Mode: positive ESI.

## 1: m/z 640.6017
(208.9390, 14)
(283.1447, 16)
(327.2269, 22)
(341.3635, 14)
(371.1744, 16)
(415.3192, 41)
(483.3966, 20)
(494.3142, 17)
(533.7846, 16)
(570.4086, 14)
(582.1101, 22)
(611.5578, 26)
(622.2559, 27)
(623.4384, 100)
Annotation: Tentative composition C43H78NO2+. A better scan would help confirm this. Much of the strong signal is not assigned to this ion. Elutes at 1696 s.

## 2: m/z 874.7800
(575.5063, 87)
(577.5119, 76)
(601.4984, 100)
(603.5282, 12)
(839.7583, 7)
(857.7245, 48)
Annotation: Ion formula C55H104NO6+; adduct and structure open. Elutes at 1742 s.

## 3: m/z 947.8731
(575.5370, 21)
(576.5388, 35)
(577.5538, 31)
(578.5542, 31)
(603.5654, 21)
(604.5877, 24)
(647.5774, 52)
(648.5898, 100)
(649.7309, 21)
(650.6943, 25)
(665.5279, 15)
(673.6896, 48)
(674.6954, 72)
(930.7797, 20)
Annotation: Tentative composition C59H115N2O6+. Another ion of the same compound would help confirm this. Estimated probability 0.78. Elutes at 1749 s.
Peak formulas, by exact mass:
  649.7309: C44H93N2+
  648.5898: C41H78NO4+
  603.5654: C35H75N2O5+
  577.5538: C38H73O3+
  575.5370: C33H71N2O5+

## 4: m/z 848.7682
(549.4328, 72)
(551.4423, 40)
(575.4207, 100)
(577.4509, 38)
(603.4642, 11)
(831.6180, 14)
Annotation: Ion formula C53H102NO6+; adduct and structure open. A better scan would help confirm this. Much of the strong signal is not assigned to this ion. Elutes at 1755 s.

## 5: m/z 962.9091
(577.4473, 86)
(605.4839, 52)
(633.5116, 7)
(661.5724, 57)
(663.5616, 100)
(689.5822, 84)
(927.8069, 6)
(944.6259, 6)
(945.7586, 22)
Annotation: Tentative composition C61H120NO6+. Much of the strong signal is not assigned to this ion. Elutes at 1841 s.

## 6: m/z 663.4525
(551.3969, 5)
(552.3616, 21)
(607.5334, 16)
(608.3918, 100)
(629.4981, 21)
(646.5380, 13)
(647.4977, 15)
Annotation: Ion formula C42H64O4P+; adduct and structure open. A better scan would help confirm this. Much of the strong signal is not assigned to this ion. Elutes at 1964 s.

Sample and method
Organism: Homo sapiens
Instrument: LTQ Velos ETD
Material: blood plasma
Clinical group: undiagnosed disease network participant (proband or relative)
Method: LC-MS/MS lipidomics, positive mode
Title: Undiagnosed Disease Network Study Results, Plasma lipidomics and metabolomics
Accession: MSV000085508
